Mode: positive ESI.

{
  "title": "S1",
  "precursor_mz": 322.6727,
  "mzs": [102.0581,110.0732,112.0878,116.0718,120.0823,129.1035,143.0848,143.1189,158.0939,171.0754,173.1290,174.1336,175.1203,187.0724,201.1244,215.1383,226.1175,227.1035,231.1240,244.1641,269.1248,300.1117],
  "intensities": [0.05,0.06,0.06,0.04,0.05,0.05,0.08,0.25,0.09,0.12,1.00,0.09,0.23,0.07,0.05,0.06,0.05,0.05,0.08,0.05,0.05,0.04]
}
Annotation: No formula scored well. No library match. Eluted at 133 s.

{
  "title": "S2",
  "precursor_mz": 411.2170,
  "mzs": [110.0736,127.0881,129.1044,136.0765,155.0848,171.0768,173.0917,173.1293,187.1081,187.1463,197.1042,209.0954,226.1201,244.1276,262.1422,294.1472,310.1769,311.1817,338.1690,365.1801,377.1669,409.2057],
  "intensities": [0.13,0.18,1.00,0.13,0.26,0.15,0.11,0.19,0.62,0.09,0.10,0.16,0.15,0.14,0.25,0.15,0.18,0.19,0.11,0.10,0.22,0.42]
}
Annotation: By mass alone: 171.0768 C7H11N2O3+, 136.0765 C8H10NO+, 127.0881 C6H11N2O+. No formula scored well. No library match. Eluted at 134 s.

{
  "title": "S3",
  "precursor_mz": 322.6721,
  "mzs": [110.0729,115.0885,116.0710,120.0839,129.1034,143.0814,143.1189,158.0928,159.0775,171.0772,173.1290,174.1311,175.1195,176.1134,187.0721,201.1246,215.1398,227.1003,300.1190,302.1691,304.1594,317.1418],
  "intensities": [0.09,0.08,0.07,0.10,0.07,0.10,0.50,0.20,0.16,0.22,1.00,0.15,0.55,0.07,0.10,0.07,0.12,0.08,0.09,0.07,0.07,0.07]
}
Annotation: By mass alone: 116.0710 C5H10NO2+. No formula scored well. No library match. Eluted at 135 s.

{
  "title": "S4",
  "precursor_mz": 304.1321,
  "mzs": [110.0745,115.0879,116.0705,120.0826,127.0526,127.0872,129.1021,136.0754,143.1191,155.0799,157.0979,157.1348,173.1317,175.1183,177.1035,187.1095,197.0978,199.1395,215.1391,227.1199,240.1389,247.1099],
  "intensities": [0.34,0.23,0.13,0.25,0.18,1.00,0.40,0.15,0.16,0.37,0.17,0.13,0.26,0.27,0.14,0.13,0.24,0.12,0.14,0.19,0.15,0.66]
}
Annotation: Best ion formula, uncertain: C12H22N3O4S+. Eluted at 136 s.

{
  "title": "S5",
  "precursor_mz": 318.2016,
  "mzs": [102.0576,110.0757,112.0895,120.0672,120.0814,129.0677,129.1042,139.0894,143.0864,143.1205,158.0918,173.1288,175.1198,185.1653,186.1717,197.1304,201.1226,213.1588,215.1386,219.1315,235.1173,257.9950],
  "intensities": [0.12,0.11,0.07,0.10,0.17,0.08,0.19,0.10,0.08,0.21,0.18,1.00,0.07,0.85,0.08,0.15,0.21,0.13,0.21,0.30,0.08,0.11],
  "assignment": ["","","","","C8H10N+","","","","C11H11+","","","C8H17N2O2+","","C10H21N2O+","","C10H17N2O2+","","","C10H19N2O3+","","",""]
}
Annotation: Best ion formula, uncertain: C14H28N3O5+. This scan alone may not settle the call. Eluted at 137 s.
Chance of each structure for C14H27N3O5 [M+H]+: Ser-Leu-Val, CC(C)CC(NC(=O)C(N)CO)C(=O)NC(C(=O)O)C(C)C, p=0.10 | Val-Leu-Ser, CC(C)CC(NC(=O)C(N)C(C)C)C(=O)NC(CO)C(=O)O, p=0.09 | Val-Ile-Ser, CCC(C)C(NC(=O)C(N)C(C)C)C(=O)NC(CO)C(=O)O, p=0.04 | Ile-Val-Ser, CCC(C)C(N)C(=O)NC(C(=O)NC(CO)C(=O)O)C(C)C, p=0.04 | Ser-Ile-Val, CCC(C)C(NC(=O)C(N)CO)C(=O)NC(C(=O)O)C(C)C, p=0.04 | something else, p=0.69

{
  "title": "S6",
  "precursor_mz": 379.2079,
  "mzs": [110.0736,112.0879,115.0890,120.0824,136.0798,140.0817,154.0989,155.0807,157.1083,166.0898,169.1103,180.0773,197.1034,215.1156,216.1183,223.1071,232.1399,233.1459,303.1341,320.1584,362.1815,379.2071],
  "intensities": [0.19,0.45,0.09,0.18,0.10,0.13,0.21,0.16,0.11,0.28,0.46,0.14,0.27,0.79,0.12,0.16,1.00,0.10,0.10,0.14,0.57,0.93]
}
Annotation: By mass alone: 157.1083 C6H13N4O+, 140.0817 C6H10N3O+. Ranked ion formulas (unconfirmed): C17H27N6O4+ (score 0.12, explains 81%). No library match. Eluted at 139 s.

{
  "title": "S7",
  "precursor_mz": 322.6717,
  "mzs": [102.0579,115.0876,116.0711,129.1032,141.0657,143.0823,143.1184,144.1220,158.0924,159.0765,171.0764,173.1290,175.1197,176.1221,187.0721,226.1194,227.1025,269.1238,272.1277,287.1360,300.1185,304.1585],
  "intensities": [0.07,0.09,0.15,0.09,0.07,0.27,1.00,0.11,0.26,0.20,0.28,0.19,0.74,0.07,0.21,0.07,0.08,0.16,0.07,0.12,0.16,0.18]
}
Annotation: By mass alone: 116.0711 C5H10NO2+, 115.0876 C5H11N2O+. No formula scored well. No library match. Eluted at 140 s.

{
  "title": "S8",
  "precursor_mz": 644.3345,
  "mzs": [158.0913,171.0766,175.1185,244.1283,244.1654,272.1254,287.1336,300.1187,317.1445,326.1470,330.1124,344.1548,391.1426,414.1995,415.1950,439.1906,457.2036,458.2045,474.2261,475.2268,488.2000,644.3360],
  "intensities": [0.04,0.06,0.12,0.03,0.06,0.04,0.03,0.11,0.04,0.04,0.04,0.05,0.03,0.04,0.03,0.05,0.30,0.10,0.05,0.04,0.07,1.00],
  "assignment": ["","C7H11N2O3+","","","","","","","","","","","","C17H28N5O7+","C16H27N6O7+","","","","","C17H31N8O8+","C19H30N5O10+","C26H46N9O10+ (precursor)"]
}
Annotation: Likely formula C26H45N9O10 ([M+H]+, ion C26H46N9O10+). Eluted at 144 s.

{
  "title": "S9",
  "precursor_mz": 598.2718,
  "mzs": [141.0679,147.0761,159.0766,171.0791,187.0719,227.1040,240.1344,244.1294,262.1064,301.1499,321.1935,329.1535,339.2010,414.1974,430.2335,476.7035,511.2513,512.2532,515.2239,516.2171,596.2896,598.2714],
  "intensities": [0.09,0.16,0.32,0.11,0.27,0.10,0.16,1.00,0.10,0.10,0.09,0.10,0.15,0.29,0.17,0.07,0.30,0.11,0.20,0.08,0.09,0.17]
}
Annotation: By mass alone: 159.0766 C6H11N2O3+, 147.0761 C5H11N2O3+. No formula scored well. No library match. Eluted at 146 s.

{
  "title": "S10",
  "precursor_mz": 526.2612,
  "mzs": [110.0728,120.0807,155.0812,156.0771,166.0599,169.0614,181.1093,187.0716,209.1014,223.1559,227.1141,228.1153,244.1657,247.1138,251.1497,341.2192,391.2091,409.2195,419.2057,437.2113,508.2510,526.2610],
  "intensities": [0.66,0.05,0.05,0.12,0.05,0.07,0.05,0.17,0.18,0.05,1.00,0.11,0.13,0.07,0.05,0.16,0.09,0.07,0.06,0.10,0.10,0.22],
  "assignment": ["","C8H10N+","C7H11N2O2+","C6H10N3O2+","","C7H9N2O3+","C8H13N4O+","C7H11N2O4+","","","","","C11H22N3O3+","","","","","C18H29N6O5+","C19H27N6O5+","","C22H34N7O7+","C22H36N7O8+ (precursor)"]
}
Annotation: Tentatively CC(C)CC(NC(=O)CNC(=O)C(N)CCC(=O)O)C(=O)NC(Cc1cnc[nH]1)C(=O)NC(C)C(=O)O or a related isomer (C22H35N7O8, [M+H]+). Eluted at 158 s.
Chance of each structure for C22H35N7O8 [M+H]+: CC(C)CC(NC(=O)CNC(=O)C(N)CCC(=O)O)C(=O)NC(Cc1cnc[nH]1)C(=O)NC(C)C(=O)O, p=0.24 | CCC(C)C(NC(=O)CNC(=O)C(N)CCC(=O)O)C(=O)NC(Cc1cnc[nH]1)C(=O)NC(C)C(=O)O (in silico), p=0.03 | something else, p=0.73

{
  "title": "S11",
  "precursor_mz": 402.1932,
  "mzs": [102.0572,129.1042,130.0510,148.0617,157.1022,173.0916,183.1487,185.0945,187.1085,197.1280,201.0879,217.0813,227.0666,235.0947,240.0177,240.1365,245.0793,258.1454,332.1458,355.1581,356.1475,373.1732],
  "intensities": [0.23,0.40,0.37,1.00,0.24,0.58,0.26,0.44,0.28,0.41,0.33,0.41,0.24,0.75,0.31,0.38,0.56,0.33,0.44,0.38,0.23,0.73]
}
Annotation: By mass alone: 157.1022 C12H13+, 130.0510 C5H8NO3+. No formula scored well. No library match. Eluted at 160 s.

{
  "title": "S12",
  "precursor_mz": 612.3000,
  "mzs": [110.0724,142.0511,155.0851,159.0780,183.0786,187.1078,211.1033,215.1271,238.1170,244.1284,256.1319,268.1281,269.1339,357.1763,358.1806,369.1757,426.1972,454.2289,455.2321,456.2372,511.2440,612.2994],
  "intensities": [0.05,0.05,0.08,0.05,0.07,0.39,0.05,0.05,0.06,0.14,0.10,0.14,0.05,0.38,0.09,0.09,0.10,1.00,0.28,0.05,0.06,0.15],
  "assignment": ["C5H8N3+","C6H8NO3+","C12H11+","C6H11N2O3+","","C8H15N2O3+","","","","C8H16N6O3+•","C12H14N7+","","","","","","","","","","C23H35N4O9+","C26H42N7O10+ (precursor)"]
}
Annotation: Best ion formula, uncertain: C26H42N7O10+. Eluted at 160 s.

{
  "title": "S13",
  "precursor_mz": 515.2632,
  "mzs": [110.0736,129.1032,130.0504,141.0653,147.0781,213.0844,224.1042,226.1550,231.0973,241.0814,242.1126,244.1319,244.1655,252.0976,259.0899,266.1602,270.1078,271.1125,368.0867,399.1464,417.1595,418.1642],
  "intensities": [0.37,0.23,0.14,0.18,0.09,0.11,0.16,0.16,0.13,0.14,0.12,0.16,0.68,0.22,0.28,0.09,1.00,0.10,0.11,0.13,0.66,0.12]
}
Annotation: By mass alone: 130.0504 C5H8NO3+, 129.1032 C6H13N2O+. No formula scored well. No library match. Eluted at 165 s.

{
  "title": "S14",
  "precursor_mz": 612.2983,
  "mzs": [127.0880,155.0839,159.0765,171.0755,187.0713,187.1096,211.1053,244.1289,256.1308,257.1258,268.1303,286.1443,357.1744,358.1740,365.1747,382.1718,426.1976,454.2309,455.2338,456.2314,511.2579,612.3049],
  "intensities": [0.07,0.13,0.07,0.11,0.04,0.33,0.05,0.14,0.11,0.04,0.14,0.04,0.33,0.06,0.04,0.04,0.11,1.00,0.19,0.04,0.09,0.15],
  "assignment": ["C6H11N2O+","","C6H11N2O3+","C5H9N5O2+•","C7H11N2O4+","C8H15N2O3+","C5H15N4O5+","","","","","","C10H25N6O8+","","","","","C20H32N5O7+","","","","C26H42N7O10+ (precursor)"]
}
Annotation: Best ion formula, uncertain: C26H42N7O10+. Eluted at 167 s.

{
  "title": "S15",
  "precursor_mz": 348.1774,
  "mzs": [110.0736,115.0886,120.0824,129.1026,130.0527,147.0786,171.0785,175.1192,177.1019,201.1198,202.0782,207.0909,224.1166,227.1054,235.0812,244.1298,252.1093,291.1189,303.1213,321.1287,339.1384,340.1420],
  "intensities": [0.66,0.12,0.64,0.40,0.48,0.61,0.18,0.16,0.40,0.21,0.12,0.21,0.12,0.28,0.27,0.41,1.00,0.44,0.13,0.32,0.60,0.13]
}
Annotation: Mass differences fit C2H7N to 303.1213. No formula scored well. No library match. Eluted at 169 s.

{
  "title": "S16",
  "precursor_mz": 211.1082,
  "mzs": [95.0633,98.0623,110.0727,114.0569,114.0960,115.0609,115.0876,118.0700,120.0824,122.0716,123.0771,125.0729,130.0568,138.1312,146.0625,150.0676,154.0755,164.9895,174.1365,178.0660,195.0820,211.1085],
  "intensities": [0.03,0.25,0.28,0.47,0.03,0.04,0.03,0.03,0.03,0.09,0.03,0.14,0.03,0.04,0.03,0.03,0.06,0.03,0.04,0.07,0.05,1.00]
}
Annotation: Best ion formula, uncertain: C10H15N2O3+. This scan alone may not settle the call. Eluted at 171 s.

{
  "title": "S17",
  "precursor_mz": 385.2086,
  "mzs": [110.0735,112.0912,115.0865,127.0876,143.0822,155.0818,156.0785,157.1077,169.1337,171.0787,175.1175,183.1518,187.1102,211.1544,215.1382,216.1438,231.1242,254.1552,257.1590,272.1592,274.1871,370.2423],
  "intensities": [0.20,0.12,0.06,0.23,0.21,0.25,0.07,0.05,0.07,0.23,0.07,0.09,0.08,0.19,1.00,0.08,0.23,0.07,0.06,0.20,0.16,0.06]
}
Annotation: By mass alone: 127.0876 C6H11N2O+, 115.0865 C5H11N2O+. No formula scored well. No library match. Eluted at 171 s.

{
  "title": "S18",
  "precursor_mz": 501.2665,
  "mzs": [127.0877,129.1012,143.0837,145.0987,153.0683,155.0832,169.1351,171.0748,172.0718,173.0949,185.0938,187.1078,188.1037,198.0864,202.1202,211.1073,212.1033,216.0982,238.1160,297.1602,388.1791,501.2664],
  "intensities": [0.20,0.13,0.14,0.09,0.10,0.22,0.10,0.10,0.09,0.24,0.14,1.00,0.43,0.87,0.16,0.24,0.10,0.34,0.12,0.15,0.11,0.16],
  "assignment": ["C6H11N2O+","","","C6H13N2O2+","","","C9H17N2O+","C5H9N5O2+•","C6H10N3O3+","C10H11N3+•","C8H13N2O3+","C8H15N2O3+","C7H14N3O3+","","C8H16N3O3+","","C9H14N3O3+","C8H14N3O4+","C6H16N5O5+","C18H21N2O2+","","C21H37N6O8+ (precursor)"]
}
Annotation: Best ion formula, uncertain: C21H37N6O8+. Eluted at 172 s.

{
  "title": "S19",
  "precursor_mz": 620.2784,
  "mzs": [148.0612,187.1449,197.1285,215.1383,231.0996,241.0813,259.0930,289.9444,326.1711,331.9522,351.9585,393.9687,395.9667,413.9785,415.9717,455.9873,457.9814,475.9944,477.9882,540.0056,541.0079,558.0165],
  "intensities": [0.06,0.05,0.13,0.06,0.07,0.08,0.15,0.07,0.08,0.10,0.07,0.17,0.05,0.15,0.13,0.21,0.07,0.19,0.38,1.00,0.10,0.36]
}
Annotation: Composition C25H42N5O13+; not identified further. This scan alone may not settle the call. Some main peaks are unassigned, so the spectrum may be mixed. Eluted at 174 s.

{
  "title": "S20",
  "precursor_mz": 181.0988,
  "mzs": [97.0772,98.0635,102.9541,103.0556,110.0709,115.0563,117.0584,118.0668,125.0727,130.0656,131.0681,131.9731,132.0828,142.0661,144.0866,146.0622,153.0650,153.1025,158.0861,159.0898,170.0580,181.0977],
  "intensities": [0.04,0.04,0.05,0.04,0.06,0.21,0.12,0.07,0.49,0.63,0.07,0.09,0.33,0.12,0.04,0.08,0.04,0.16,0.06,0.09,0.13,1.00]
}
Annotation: Mass differences fit H2O + NH3 to 146.0622. By mass alone: 103.0556 C8H7+, 97.0772 C5H9N2+. No formula scored well. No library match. Eluted at 178 s.

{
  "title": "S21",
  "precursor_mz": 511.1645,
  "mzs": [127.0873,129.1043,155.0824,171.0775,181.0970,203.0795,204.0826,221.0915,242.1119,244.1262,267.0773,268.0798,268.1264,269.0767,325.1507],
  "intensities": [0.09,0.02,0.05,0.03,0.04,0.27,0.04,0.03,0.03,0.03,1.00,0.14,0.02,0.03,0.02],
  "assignment": ["C6H11N2O+","","C7H11N2O2+","","C9H13N2O2+","","","","","","","","","",""]
}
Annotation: Best ion formula, uncertain: C20H32N4NaO6S2+. Eluted at 178 s.

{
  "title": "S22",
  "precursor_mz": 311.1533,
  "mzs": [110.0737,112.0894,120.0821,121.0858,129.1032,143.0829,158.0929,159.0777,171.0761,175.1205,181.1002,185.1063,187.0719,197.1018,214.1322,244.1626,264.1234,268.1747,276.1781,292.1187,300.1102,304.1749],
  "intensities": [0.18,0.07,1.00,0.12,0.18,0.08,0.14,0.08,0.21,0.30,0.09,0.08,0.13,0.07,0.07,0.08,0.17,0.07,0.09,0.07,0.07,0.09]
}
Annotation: By mass alone: 129.1032 C6H13N2O+, 120.0821 C8H10N+. No formula scored well. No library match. Eluted at 179 s.

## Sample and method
Species: Cutibacterium acnes
Instrument: maXis
Preparation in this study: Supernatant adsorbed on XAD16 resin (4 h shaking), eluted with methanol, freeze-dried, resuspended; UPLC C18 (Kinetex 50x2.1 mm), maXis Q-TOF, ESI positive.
Run details: medium: BHI liquid medium; treatment: monoculture; method: C18 reversed phase, ESI positive, maXis Q-TOF; material: culture supernatant XAD16 extract; strain: KPA171202; setting: anaerobic culture
Data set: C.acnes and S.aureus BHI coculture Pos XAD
